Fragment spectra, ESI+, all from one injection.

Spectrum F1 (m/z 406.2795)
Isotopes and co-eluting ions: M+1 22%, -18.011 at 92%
88.112;100 C5H14N+ | 102.128;15 C6H16N+ | 130.907;14 | 197.769;12
Identity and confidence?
Best ion formula, uncertain: C20H40NO7+. Another ion of the same compound would help confirm this. Estimated probability 0.72. Retention 20.4 min. Collision energy 30.

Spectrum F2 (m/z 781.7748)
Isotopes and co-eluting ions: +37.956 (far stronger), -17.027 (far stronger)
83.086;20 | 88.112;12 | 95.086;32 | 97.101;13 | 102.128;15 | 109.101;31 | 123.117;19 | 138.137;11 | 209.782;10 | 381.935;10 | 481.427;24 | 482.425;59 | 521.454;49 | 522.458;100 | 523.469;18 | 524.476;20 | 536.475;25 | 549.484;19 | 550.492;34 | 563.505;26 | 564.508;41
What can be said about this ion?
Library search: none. No confident formula. By mass alone: 123.117 C9H15+, 109.101 C8H13+, 97.101 C7H13+, 95.086 C7H11+, 88.112 C5H14N+, 83.086 C6H11+. Retention 20.4 min. Collision energy 30.

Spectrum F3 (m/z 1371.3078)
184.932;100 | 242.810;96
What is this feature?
Best ion formula, uncertain: C88H172NO8+. Another ion of the same compound would help confirm this. Some main peaks are unassigned, so the spectrum may be mixed. Retention 20.4 min. Collision energy 30.

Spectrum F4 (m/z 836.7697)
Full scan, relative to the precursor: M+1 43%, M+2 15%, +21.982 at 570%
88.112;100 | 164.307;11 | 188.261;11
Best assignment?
Best ion formula, uncertain: C52H102NO6+. This scan alone may not settle the call. Estimated probability 0.87. Retention 20.5 min. Collision energy 30.

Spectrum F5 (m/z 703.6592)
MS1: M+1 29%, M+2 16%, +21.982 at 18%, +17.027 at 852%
81.070;16 C6H9+ | 83.085;63 C6H11+ | 85.101;26 C6H13+ | 89.060;5 | 95.085;17 C7H11+ | 97.101;100 C7H13+ | 107.085;4 C8H11+ | 109.101;12 C8H13+ | 111.117;63 C8H15+ | 113.133;4 | 119.086;4 | 121.101;11 C9H13+ | 123.117;7 C9H15+ | 125.132;28 C9H17+ | 133.086;6 | 133.101;9 C10H13+ | 135.117;4 | 139.149;6 C10H19+ | 147.117;8 C11H15+ | 149.133;6 C11H17+ | 161.133;7 C12H17+ | 163.149;6 C12H19+ | 165.128;5 C11H17O+ | 175.149;6 C13H19+ | 179.144;4 | 179.180;4 | 245.226;19 C18H29+ | 263.236;17 C18H31O+
Annotation?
Best ion formula, uncertain: C46H87O4+. Retention 20.5 min. Collision energy 30.

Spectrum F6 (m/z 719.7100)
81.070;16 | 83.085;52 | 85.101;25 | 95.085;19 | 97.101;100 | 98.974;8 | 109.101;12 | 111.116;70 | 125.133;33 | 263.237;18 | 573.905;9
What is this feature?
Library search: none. No confident formula. By mass alone: 111.116 C8H15+, 97.101 C7H13+, 95.085 C7H11+, 85.101 C6H13+, 83.085 C6H11+, 81.070 C6H9+. Retention 20.5 min. Collision energy 30.

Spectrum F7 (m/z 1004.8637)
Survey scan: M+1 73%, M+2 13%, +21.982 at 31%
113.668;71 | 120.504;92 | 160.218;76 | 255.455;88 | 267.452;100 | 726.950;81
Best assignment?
Best ion formula, uncertain: C65H114NO6+. This scan alone may not settle the call. Some main peaks are unassigned, so the spectrum may be mixed. Retention 20.5 min. Collision energy 30.

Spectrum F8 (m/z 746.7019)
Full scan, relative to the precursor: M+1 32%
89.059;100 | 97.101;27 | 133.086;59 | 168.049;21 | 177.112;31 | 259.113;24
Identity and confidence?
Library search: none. No confident formula. By mass alone: 133.086 C6H13O3+, 97.101 C7H13+, 89.059 C4H9O2+. Commonly read as 133.086 (polyethylene glycol unit), 89.059 (polyethylene glycol unit), though other structures fit. Retention 20.5 min. Collision energy 30.

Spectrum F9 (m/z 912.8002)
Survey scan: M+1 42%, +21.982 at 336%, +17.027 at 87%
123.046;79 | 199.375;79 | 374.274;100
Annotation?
Best ion formula, uncertain: C58H106NO6+. This scan alone may not settle the call. Some main peaks are unassigned, so the spectrum may be mixed. Retention 20.5 min. Collision energy 30.

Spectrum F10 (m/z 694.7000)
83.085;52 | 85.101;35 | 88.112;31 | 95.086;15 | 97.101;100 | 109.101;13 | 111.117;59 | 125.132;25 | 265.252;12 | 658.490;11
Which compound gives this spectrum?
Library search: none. No confident formula. By mass alone: 125.132 C9H17+, 111.117 C8H15+, 109.101 C8H13+, 97.101 C7H13+, 95.086 C7H11+, 88.112 C5H14N+, 85.101 C6H13+, 83.085 C6H11+. The spectrum may be mixed. Retention 20.5 min. Collision energy 30.

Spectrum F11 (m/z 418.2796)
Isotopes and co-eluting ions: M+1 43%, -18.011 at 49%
67.954;12 | 88.112;100 C5H14N+ | 102.128;40 C6H16N+ | 136.908;12 | 228.074;12 | 406.392;11
Identity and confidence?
Best ion formula, uncertain: C21H40NO7+. Another ion of the same compound would help confirm this. Estimated probability 0.62. Retention 20.5 min. Collision energy 30.

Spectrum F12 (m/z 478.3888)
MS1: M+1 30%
88.112;100 C5H14N+
Identity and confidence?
Composition C29H52NO4+; not identified further. Class: Steroids and steroid derivatives. Estimated probability 0.91. Retention 20.5 min. Collision energy 30.

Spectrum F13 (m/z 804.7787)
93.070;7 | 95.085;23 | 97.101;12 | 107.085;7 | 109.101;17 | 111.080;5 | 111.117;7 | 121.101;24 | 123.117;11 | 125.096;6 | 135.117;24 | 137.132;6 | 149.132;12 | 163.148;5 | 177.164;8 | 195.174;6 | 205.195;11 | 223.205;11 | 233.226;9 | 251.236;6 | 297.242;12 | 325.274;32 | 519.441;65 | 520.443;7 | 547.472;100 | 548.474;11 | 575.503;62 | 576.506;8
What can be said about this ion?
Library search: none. No confident formula. By mass alone: 163.148 C12H19+, 149.132 C11H17+, 137.132 C10H17+, 135.117 C10H15+, 125.096 C8H13O+, 123.117 C9H15+, 121.101 C9H13+, 111.117 C8H15+, 111.080 C7H11O+, 109.101 C8H13+, 107.085 C8H11+, 97.101 C7H13+, 95.085 C7H11+, 93.070 C7H9+. The spectrum may be mixed. Retention 20.5 min. Collision energy 30.

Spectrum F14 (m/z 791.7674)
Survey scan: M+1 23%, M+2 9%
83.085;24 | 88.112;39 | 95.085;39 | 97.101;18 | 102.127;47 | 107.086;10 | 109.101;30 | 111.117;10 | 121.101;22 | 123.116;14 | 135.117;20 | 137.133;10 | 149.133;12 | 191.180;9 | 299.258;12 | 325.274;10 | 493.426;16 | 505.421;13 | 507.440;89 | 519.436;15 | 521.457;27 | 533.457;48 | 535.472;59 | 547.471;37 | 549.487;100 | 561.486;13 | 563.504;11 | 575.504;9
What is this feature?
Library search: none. No confident formula. By mass alone: 135.117 C10H15+, 123.116 C9H15+, 121.101 C9H13+, 111.117 C8H15+, 109.101 C8H13+, 107.086 C8H11+, 102.127 C6H16N+, 97.101 C7H13+, 95.085 C7H11+, 88.112 C5H14N+, 83.085 C6H11+. Retention 20.5 min. Collision energy 30.

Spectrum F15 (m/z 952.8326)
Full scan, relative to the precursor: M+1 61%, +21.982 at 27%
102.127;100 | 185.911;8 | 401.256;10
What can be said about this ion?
Best ion formula, uncertain: C61H110NO6+. Estimated probability 0.72. Retention 20.5 min. Collision energy 30.

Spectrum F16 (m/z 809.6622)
89.963;6 | 95.086;6 C7H11+ | 109.101;5 C8H13+ | 121.101;3 C9H13+ | 123.117;3 C9H15+ | 135.116;3 C10H15+ | 325.273;5 C20H37O3+ | 379.283;3 C23H39O4+ | 508.444;2 | 509.449;4 | 510.444;2 | 519.439;5 C33H59O4+ | 536.474;3 | 537.479;6 | 538.483;3 | 541.425;9 C35H57O4+ | 547.473;7 | 548.477;5 | 549.478;7 | 550.471;2 C36H63NaO2+• | 565.507;2 | 569.452;9 C35H62NaO4+ | 575.506;3 | 577.504;2 | 597.485;4 | 758.184;2 | 805.022;2 | 809.663;100 C50H90NaO6+ (precursor)
What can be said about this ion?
Best ion formula, uncertain: C50H90NaO6+. The spectrum may be mixed. Retention 20.5 min. Collision energy 30.

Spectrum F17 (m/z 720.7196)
81.070;15 C6H9+ | 83.085;66 C6H11+ | 85.101;33 C6H13+ | 95.085;11 C7H11+ | 97.101;100 C7H13+ | 109.101;11 C8H13+ | 111.116;61 C8H15+ | 125.133;35 C9H17+ | 128.925;6 | 133.101;6 C10H13+ | 135.117;8 C10H15+ | 175.147;6 C13H19+ | 222.131;6 | 245.227;21 C18H29+ | 263.238;26 | 456.528;6 | 503.493;6 | 703.292;7
Identity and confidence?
A weak lead: Cer 47:0;O3, C47H95NO4, [M+H-H2O]+. This scan alone may not settle the call. Estimated probability 0.69. The spectrum may be mixed. Retention 20.5 min. Collision energy 30.

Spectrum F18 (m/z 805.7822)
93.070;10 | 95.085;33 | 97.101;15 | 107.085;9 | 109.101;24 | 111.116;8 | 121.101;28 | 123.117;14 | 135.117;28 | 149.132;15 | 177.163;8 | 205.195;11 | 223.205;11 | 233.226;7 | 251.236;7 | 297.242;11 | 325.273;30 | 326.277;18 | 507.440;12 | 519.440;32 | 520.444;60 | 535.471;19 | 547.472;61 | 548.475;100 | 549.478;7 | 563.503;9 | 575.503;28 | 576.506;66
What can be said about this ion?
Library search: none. No confident formula. By mass alone: 149.132 C11H17+, 135.117 C10H15+, 123.117 C9H15+, 121.101 C9H13+, 111.116 C8H15+, 109.101 C8H13+, 107.085 C8H11+, 97.101 C7H13+, 95.085 C7H11+, 93.070 C7H9+. The spectrum may be mixed. Retention 20.5 min. Collision energy 30.

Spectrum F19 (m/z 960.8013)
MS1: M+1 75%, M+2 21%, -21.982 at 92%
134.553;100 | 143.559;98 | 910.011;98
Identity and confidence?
Composition C62H106NO6+; not identified further. This scan alone may not settle the call. Some main peaks are unassigned, so the spectrum may be mixed. Retention 20.5 min. Collision energy 30.

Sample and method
Sample origin: Caenorhabditis elegans
Instrument: Thermo Orbitrap ID-X Tribrid
Run details: time: day 1 adult; method: positive mode lipidomics, C18; material: whole worms (day 1 adults); medium: NGM plates with OP50, 51 mM NaCl; genotype: osm-8(dr170) ptr-23(dr180) double mutant; sample source: C.Elegans tissue
Title: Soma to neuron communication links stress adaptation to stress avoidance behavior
